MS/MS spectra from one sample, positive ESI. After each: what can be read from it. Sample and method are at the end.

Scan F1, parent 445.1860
# Strong
121.028 [C7H5O2+]
# Medium
65.038 [C5H5+]	95.085 [C7H11+]	145.102 [C11H13+]	217.124	131.085 [C10H11+]	161.061	105.069 [C8H9+]
# Weak
171.117 [C13H15+]	199.112 [C14H15O+]
Assignment: Likely formula C24H28O8 ([M+H]+, ion C24H29O8+). This scan alone may not settle the call. Retention time: 7.6 min.
Possible structures for C24H28O8 [M+H]+ (probability): 14-Deacetyl astellolide B, CC(=O)OCC12CCCC(C)(CO)C1C(OC(=O)c1ccc(O)cc1)CC1=C2COC1=O: 20%; Astellolide G, CC(=O)OCC1(C)CCCC2(CO)C3=C(CC(OC(=O)c4ccc(O)cc4)C12)C(=O)OC3: 16%; none of these: 64%

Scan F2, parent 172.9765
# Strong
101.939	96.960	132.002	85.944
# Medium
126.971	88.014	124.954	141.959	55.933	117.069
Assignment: Likely inorganic or metal-containing ion. Retention time: 7.3 min.

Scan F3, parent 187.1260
# Strong
46.065 [C2H8N+ (C7H11NS lost)]	88.021 [C3H6NS+ (C6H13N lost)]	83.085 [C6H11+ from *C1CCCCC1]
# Medium
131.161	71.084 [C5H11+ (C4H8N2S lost)]	57.070 [C4H9+ (C5H10N2S lost)]	99.055
# Weak
43.053	55.054 [C4H7+ (C5H12N2S lost)]	124.110
Assignment: Likely 3-cyclohexyl-1,1-dimethylthiourea, CN(C)C(=S)NC1CCCCC1 (C9H18N2S, [M+H]+). Retention time: 7.7 min.
Possible structures for C9H18N2S [M+H]+ (probability): 3-cyclohexyl-1,1-dimethylthiourea, CN(C)C(=S)NC1CCCCC1: 76%; none of these: 24%

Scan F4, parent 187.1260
# Strong
41.038 [C3H5+ (C6H14N2S lost)]	55.054 [C4H7+ (C5H12N2S lost)]	46.065 [C2H8N+ (C7H11NS lost)]	42.041
# Medium
88.021 [C3H6NS+ (C6H13N lost)]	43.053 [C3H7+ (C6H12N2S lost)]	56.047	60.937	44.978	71.989
Assignment: Likely formula C9H18N2S ([M+H]+, ion C9H19N2S+). Retention time: 7.7 min.
Possible structures for C9H18N2S [M+H]+ (probability): 3-cyclohexyl-1,1-dimethylthiourea, CN(C)C(=S)NC1CCCCC1: 23%; none of these: 77%

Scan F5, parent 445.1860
# Strong
247.134 [C15H19O3+ (C9H10O5 lost)]	121.027 [C7H5O2+]	217.121 [C14H17O2+]
# Medium
289.144 [C17H21O4+ (C7H8O4 lost)]	307.154 [C17H23O5+ (C7H6O3 lost)]	277.141 [C16H21O4+ (C8H8O4 lost)]	229.121 [C15H17O2+]	265.143 [C15H21O4+ (C9H8O4 lost)]
# Weak
445.186 [precursor]	189.091 [C12H13O2+]
Assignment: Tentatively Astellolide G, CC(=O)OCC1(C)CCCC2(CO)C3=C(CC(OC(=O)c4ccc(O)cc4)C12)C(=O)OC3 or a related isomer (C24H28O8, [M+H]+). Retention time: 7.6 min.
Possible structures for C24H28O8 [M+H]+ (probability): 14-Deacetyl astellolide B, CC(=O)OCC12CCCC(C)(CO)C1C(OC(=O)c1ccc(O)cc1)CC1=C2COC1=O: 28%; Astellolide G, CC(=O)OCC1(C)CCCC2(CO)C3=C(CC(OC(=O)c4ccc(O)cc4)C12)C(=O)OC3: 22%; none of these: 50%

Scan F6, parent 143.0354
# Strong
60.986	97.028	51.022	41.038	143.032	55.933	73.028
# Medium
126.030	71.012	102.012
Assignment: By mass alone: 71.012 C3H3O2+, 51.022 C4H3+. No confident formula. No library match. Retention time: 7.7 min.

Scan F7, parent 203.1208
# Strong
55.054 [C4H7+ (C5H12N2OS lost)]	71.059	46.065 [C2H8N+ (C7H11NOS lost)]	76.021 [C2H6NS+ (C7H13NO lost)]
# Medium
75.984	56.035	97.970	72.937
# Weak
75.884	55.079
Assignment: Tentative composition C9H19N2OS+. Retention time: 7.7 min.

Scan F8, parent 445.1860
# Strong
121.028 [C7H5O2+]	247.133 [C15H19O3+ (C9H10O5 lost)]
# Medium
217.122 [C14H17O2+]	120.044	189.091 [C12H13O2+]	229.122 [C15H17O2+]
# Weak
185.131 [C14H17+]	187.075 [C12H11O2+]	173.059 [C11H9O2+]	139.038 [C7H7O3+]
Assignment: Tentatively Astellolide G, CC(=O)OCC1(C)CCCC2(CO)C3=C(CC(OC(=O)c4ccc(O)cc4)C12)C(=O)OC3 or a related isomer (C24H28O8, [M+H]+). Retention time: 7.5 min.
Possible structures for C24H28O8 [M+H]+ (probability): 14-Deacetyl astellolide B, CC(=O)OCC12CCCC(C)(CO)C1C(OC(=O)c1ccc(O)cc1)CC1=C2COC1=O: 28%; Astellolide G, CC(=O)OCC1(C)CCCC2(CO)C3=C(CC(OC(=O)c4ccc(O)cc4)C12)C(=O)OC3: 22%; none of these: 50%

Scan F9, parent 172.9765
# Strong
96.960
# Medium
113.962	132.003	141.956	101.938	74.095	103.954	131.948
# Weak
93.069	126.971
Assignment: Likely inorganic or metal-containing ion. Retention time: 7.2 min.

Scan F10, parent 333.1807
# Strong
91.054 [C7H7+]	230.046	136.075 [C8H10NO+ (C10H15NO3 lost)]	58.066 [C3H8N+]	100.112 [C6H14N+]
# Medium
215.071	77.021	119.046	243.054	210.034
Assignment: Tentative composition C18H25N2O4+. Retention time: 7.2 min.

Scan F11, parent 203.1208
# Strong
55.055 [C4H7+ (C5H12N2OS lost)]	41.038 [C3H5+ (C6H14N2OS lost)]	46.064 [C2H8N+ (C7H11NOS lost)]	76.021 [C2H6NS+ (C7H13NO lost)]	43.041	57.044 [C2H5N2+ (C7H14OS lost)]
# Medium
121.042 [C3H9N2OS+ (C6H10 lost)]	71.061 [C3H7N2+ (C6H12OS lost)]	56.051	44.049 [C2H6N+ (C7H13NOS lost)]
Assignment: Likely formula C9H18N2OS ([M+H]+, ion C9H19N2OS+). This scan alone may not settle the call. Retention time: 7.6 min.

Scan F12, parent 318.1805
# Strong
225.123 [C11H17N2O3+ (C6H7N lost)]	127.050 [C5H7N2O2+ (C12H17NO lost)]
# Medium
99.055 [C4H7N2O+]	183.111	55.017 [C3H3O+]	226.126
# Weak
86.096 [C5H12N+]	229.048	162.090	174.053
Assignment: Likely formula C17H23N3O3 ([M+H]+, ion C17H24N3O3+). Retention time: 7.3 min.

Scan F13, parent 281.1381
# Strong
91.054 [C7H7+ (C8H14O5 lost)]	117.069 [C9H9+ (C6H12O5 lost)]	43.018 [C2H3O+]	130.076	79.055 [C6H7+]	133.100 [C10H13+ (C5H8O5 lost)]	92.057	128.063	158.071
# Medium
105.069 [C8H9+ (C7H12O5 lost)]
Assignment: Likely formula C15H20O5 ([M+H]+, ion C15H21O5+). Retention time: 7.4 min.

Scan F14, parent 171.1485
# Strong
171.149 [precursor]	46.065 [C2H8N+ (C7H11NO lost)]	89.071 [C3H9N2O+ (C6H10 lost)]
# Medium
72.043 [C3H6NO+ (C6H13N lost)]
# Weak
75.026	55.054 [C4H7+ (C5H12N2O lost)]
Assignment: Likely 3-Cyclohexyl-1,1-dimethylurea, CN(C)C(=O)NC1CCCCC1 (C9H18N2O, [M+H]+). Class: Organic carbonic acids and derivatives. Retention time: 7.7 min.
Possible structures for C9H18N2O [M+H]+ (probability): 3-Cyclohexyl-1,1-dimethylurea, CN(C)C(=O)NC1CCCCC1: 73%; none of these: 27%

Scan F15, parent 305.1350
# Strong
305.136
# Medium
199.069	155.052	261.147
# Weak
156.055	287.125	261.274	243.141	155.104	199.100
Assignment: Tentative composition C15H22NaO5+. Retention time: 7.3 min.

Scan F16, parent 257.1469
# Strong
96.078 [C4H11NNa+ (C6H11NO4 lost)]
# Medium
97.080	132.028	72.937
# Weak
155.061
Assignment: Ion formula C10H22N2NaO4+; adduct and structure open. This scan alone may not settle the call. Retention time: 7.4 min.
Possible structures for C5H11NO2 [2M+Na]+ (probability): VALINE, CC(C)C(N)C(=O)O: 13%; Diethylcarbamic acid, CCN(CC)C(=O)O: 3%; none of these: 84%

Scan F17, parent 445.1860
# Strong
121.028 [C7H5O2+]
# Medium
131.085 [C10H11+]	93.033 [C6H5O+]	143.085 [C11H11+]	145.101 [C11H13+]	95.085 [C7H11+]
# Weak
129.070 [C10H9+]	189.090 [C12H13O2+]	217.122 [C14H17O2+]	65.038 [C5H5+]
Assignment: Likely formula C24H28O8 ([M+H]+, ion C24H29O8+). This scan alone may not settle the call. Retention time: 7.5 min.
Possible structures for C24H28O8 [M+H]+ (probability): 14-Deacetyl astellolide B, CC(=O)OCC12CCCC(C)(CO)C1C(OC(=O)c1ccc(O)cc1)CC1=C2COC1=O: 20%; Astellolide G, CC(=O)OCC1(C)CCCC2(CO)C3=C(CC(OC(=O)c4ccc(O)cc4)C12)C(=O)OC3: 16%; none of these: 64%

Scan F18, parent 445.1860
# Strong
247.133 [C15H19O3+ (C9H10O5 lost)]	121.028 [C7H5O2+]
# Medium
217.122 [C14H17O2+]	277.143 [C16H21O4+ (C8H8O4 lost)]	229.122 [C15H17O2+]	307.154 [C17H23O5+ (C7H6O3 lost)]	189.090 [C12H13O2+]	120.044	289.144 [C17H21O4+ (C7H8O4 lost)]
# Weak
385.163 [C22H25O6+ (C2H4O2 lost)]
Assignment: Tentatively Astellolide G, CC(=O)OCC1(C)CCCC2(CO)C3=C(CC(OC(=O)c4ccc(O)cc4)C12)C(=O)OC3 or a related isomer (C24H28O8, [M+H]+). Retention time: 7.5 min.
Possible structures for C24H28O8 [M+H]+ (probability): 14-Deacetyl astellolide B, CC(=O)OCC12CCCC(C)(CO)C1C(OC(=O)c1ccc(O)cc1)CC1=C2COC1=O: 28%; Astellolide G, CC(=O)OCC1(C)CCCC2(CO)C3=C(CC(OC(=O)c4ccc(O)cc4)C12)C(=O)OC3: 22%; none of these: 50%

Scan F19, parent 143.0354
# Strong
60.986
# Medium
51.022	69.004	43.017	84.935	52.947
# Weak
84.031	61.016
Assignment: By mass alone: 51.022 C4H3+. No confident formula. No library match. Retention time: 7.2 min.

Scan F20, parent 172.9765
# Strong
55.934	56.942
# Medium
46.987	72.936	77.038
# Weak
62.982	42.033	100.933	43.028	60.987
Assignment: Likely inorganic or metal-containing ion. Retention time: 7.3 min.

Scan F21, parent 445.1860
# Strong
121.028 [C7H5O2+]	217.122 [C14H17O2+]
# Medium
247.133 [C15H19O3+ (C9H10O5 lost)]	189.091 [C12H13O2+]	229.123 [C15H17O2+]	185.132 [C14H17+]
# Weak
173.060 [C11H9O2+]	265.143 [C15H21O4+ (C9H8O4 lost)]	277.143 [C16H21O4+ (C8H8O4 lost)]	235.133 [C14H19O3+]
Assignment: Tentatively Astellolide G, CC(=O)OCC1(C)CCCC2(CO)C3=C(CC(OC(=O)c4ccc(O)cc4)C12)C(=O)OC3 or a related isomer (C24H28O8, [M+H]+). Retention time: 7.5 min.
Possible structures for C24H28O8 [M+H]+ (probability): 14-Deacetyl astellolide B, CC(=O)OCC12CCCC(C)(CO)C1C(OC(=O)c1ccc(O)cc1)CC1=C2COC1=O: 28%; Astellolide G, CC(=O)OCC1(C)CCCC2(CO)C3=C(CC(OC(=O)c4ccc(O)cc4)C12)C(=O)OC3: 22%; none of these: 50%

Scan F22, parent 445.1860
# Strong
121.028 [C7H5O2+]	217.122 [C14H17O2+]
# Medium
247.133 [C15H19O3+ (C9H10O5 lost)]	189.091 [C12H13O2+]	229.122 [C15H17O2+]	185.133 [C14H17+]	173.060 [C11H9O2+]	265.143 [C15H21O4+ (C9H8O4 lost)]
# Weak
173.131 [C13H17+]	277.143 [C16H21O4+ (C8H8O4 lost)]
Assignment: Likely formula C24H28O8 ([M+H]+, ion C24H29O8+). Retention time: 7.5 min.
Possible structures for C24H28O8 [M+H]+ (probability): 14-Deacetyl astellolide B, CC(=O)OCC12CCCC(C)(CO)C1C(OC(=O)c1ccc(O)cc1)CC1=C2COC1=O: 28%; Astellolide G, CC(=O)OCC1(C)CCCC2(CO)C3=C(CC(OC(=O)c4ccc(O)cc4)C12)C(=O)OC3: 22%; none of these: 50%

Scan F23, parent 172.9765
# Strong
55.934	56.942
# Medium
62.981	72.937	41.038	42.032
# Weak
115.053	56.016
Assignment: Likely inorganic or metal-containing ion. Retention time: 7.2 min.

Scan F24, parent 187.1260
# Strong
88.022 [C3H6NS+ (C6H13N lost)]	46.065 [C2H8N+ (C7H11NS lost)]	187.127 [precursor]
# Medium
83.084	131.085	142.066	143.086
Assignment: Likely 3-cyclohexyl-1,1-dimethylthiourea, CN(C)C(=S)NC1CCCCC1 (C9H18N2S, [M+H]+). Retention time: 7.7 min.
Possible structures for C9H18N2S [M+H]+ (probability): 3-cyclohexyl-1,1-dimethylthiourea, CN(C)C(=S)NC1CCCCC1: 78%; none of these: 22%

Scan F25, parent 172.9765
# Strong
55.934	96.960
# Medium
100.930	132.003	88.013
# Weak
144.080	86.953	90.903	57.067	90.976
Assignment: Likely inorganic or metal-containing ion. Retention time: 7.2 min.

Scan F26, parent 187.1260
# Strong
88.021 [C3H6NS+ (C6H13N lost)]	46.065 [C2H8N+ (C7H11NS lost)]
# Medium
83.085 [C6H11+ from *C1CCCCC1]	55.054 [C4H7+ (C5H12N2S lost)]
# Weak
57.069 [C4H9+ (C5H10N2S lost)]	72.997	100.956	88.056
Assignment: Likely 3-cyclohexyl-1,1-dimethylthiourea, CN(C)C(=S)NC1CCCCC1 (C9H18N2S, [M+H]+). Retention time: 7.6 min.
Possible structures for C9H18N2S [M+H]+ (probability): 3-cyclohexyl-1,1-dimethylthiourea, CN(C)C(=S)NC1CCCCC1: 79%; none of these: 21%

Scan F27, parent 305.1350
# Strong
305.135 [precursor]	141.034	97.008	261.145 [C14H22NaO3+ (CO2 lost)]	203.140 [C12H20NaO+ (C3H2O4 lost)]
# Weak
199.136
Assignment: Tentative composition C15H22NaO5+. Retention time: 7.3 min.

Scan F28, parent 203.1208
# Strong
203.121 [precursor]	121.042 [C3H9N2OS+ (C6H10 lost)]
# Medium
55.054 [C4H7+ (C5H12N2OS lost)]	133.099	105.070 [C8H9+ (CH10N2OS lost)]
# Weak
121.155	60.080 [C3H10N+ (C6H9NOS lost)]	186.021	82.890	92.923
Assignment: Likely formula C9H18N2OS ([M+H]+, ion C9H19N2OS+). This scan alone may not settle the call. Retention time: 7.7 min.

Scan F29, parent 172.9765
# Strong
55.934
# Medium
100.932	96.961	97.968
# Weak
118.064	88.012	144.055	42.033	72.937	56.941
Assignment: Likely inorganic or metal-containing ion. Retention time: 7.2 min.

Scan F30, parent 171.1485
# Strong
72.044 [C3H6NO+ (C6H13N lost)]	55.054 [C4H7+ (C5H12N2O lost)]	83.086 [C6H11+ from *C1CCCCC1]	46.065 [C2H8N+ (C7H11NO lost)]
# Medium
89.070 [C3H9N2O+ (C6H10 lost)]
# Weak
71.061	171.147 [precursor]	143.056	72.078	44.991
Assignment: Likely 3-Cyclohexyl-1,1-dimethylurea, CN(C)C(=O)NC1CCCCC1 (C9H18N2O, [M+H]+). Class: Organic carbonic acids and derivatives. Retention time: 7.7 min.
Possible structures for C9H18N2O [M+H]+ (probability): 3-Cyclohexyl-1,1-dimethylurea, CN(C)C(=O)NC1CCCCC1: 74%; none of these: 26%

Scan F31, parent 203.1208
# Strong
121.043 [C3H9N2OS+ (C6H10 lost)]	55.054 [C4H7+ (C5H12N2OS lost)]	83.085 [C6H11+ (C3H8N2OS lost)]
# Medium
105.069	76.021 [C2H6NS+ (C7H13NO lost)]	71.060 [C3H7N2+ (C6H12OS lost)]	104.016 [C3H6NOS+ (C6H13N lost)]	119.085 [C9H11+ (H8N2OS lost)]	93.070 [C7H9+ (C2H10N2OS lost)]	121.071
Assignment: Likely formula C9H18N2OS ([M+H]+, ion C9H19N2OS+). Retention time: 7.7 min.

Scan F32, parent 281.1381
# Strong
217.122 [C14H17O2+ (CH2O2 + H2O lost)]	189.127 [C13H17O+ (C2H4O4 lost)]	245.118 [C15H17O3+ (2 H2O lost)]	235.131	263.130	161.132 [C12H17+ (C3H4O5 lost)]	281.138 [precursor]	203.069 [C12H11O3+ (C3H10O2 lost)]
# Medium
175.039	199.112 [C14H15O+ (CH6O4 lost)]
Assignment: Likely formula C15H20O5 ([M+H]+, ion C15H21O5+). Class: Prenol lipids. Retention time: 7.4 min.
Possible structures for C15H20O5 [M+H]+ (probability): Koningic acid, CC(C)C1CCC2(CO2)C2C(=O)OCC(C(=O)O)=CC12: 46%; CC(C)C1CCC2=C(C(=O)OC2)C1C=C(CO)C(=O)O: 30%; Flakinin A, CC(C)C1C(O)C2OC(=O)C3CC4OC(=O)C1C4C32C: 4%; none of these: 20%

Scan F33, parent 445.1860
# Strong
247.133 [C15H19O3+ (C9H10O5 lost)]	121.028 [C7H5O2+]
# Medium
217.122 [C14H17O2+]	277.144 [C16H21O4+ (C8H8O4 lost)]	229.122 [C15H17O2+]	307.154 [C17H23O5+ (C7H6O3 lost)]	289.144 [C17H21O4+ (C7H8O4 lost)]	189.091 [C12H13O2+]
# Weak
265.143 [C15H21O4+ (C9H8O4 lost)]	385.165 [C22H25O6+ (C2H4O2 lost)]
Assignment: Tentatively Astellolide G, CC(=O)OCC1(C)CCCC2(CO)C3=C(CC(OC(=O)c4ccc(O)cc4)C12)C(=O)OC3 or a related isomer (C24H28O8, [M+H]+). Retention time: 7.5 min.
Possible structures for C24H28O8 [M+H]+ (probability): 14-Deacetyl astellolide B, CC(=O)OCC12CCCC(C)(CO)C1C(OC(=O)c1ccc(O)cc1)CC1=C2COC1=O: 28%; Astellolide G, CC(=O)OCC1(C)CCCC2(CO)C3=C(CC(OC(=O)c4ccc(O)cc4)C12)C(=O)OC3: 22%; none of these: 50%

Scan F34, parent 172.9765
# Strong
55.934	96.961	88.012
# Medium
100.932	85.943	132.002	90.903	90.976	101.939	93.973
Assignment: Likely inorganic or metal-containing ion. Retention time: 7.4 min.

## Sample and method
Organism or sample type: Aspergillus section Flavi
Mass spectrometer: Agilent Quadrupole Time-of-Flight LC/MS
Sample metadata: extract: isopropanol:ethyl acetate (1:3) with 1% formic acid; time: 7 days; medium: Czapek yeast agar (CYA); material: agar culture plugs
Title: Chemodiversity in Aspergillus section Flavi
